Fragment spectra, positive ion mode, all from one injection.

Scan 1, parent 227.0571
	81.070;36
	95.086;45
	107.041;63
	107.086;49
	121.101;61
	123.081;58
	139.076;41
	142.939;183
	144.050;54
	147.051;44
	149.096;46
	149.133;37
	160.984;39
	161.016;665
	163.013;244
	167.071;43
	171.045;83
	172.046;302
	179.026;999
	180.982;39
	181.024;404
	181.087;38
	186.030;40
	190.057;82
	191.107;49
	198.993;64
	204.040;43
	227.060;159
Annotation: By mass alone: 123.081 C8H11O+. Observed at 49 s.

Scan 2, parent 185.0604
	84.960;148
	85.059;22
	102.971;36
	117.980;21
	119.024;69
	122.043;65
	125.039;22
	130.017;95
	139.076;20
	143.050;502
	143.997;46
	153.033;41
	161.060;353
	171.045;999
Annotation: Neutral losses: C2H2O to 143.050. Candidate ion formulas, none certain: C12H9O2+ (score 0.66, explains 51%). If C12H9O2+: assigned ions: 171.045 C11H7O2+, 143.050 C10H7O+. Observed at 50 s.

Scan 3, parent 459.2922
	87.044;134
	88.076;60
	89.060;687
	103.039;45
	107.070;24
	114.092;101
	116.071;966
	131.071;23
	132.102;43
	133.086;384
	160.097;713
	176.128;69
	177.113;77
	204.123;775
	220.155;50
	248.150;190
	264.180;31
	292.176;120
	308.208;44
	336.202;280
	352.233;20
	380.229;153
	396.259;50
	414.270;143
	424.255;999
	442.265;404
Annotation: Neutral losses: NH3 to 442.265, H2O + NH3 to 424.255, CH3NO to 414.270. By mass alone: 160.097 C7H14NO3+, 116.071 C5H10NO2+, 114.092 C6H12NO+, 89.060 C4H9O2+, 88.076 C4H10NO+, 87.044 C4H7O2+. Often a marker: 89.060 (polyethylene glycol unit); isomers are possible. Candidate ion formulas, none certain: C19H43N2O10+ (score 0.24, explains 91%). Observed at 221 s.

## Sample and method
Source given for the study: environmental samples
Instrument: Q Exactive
Preparation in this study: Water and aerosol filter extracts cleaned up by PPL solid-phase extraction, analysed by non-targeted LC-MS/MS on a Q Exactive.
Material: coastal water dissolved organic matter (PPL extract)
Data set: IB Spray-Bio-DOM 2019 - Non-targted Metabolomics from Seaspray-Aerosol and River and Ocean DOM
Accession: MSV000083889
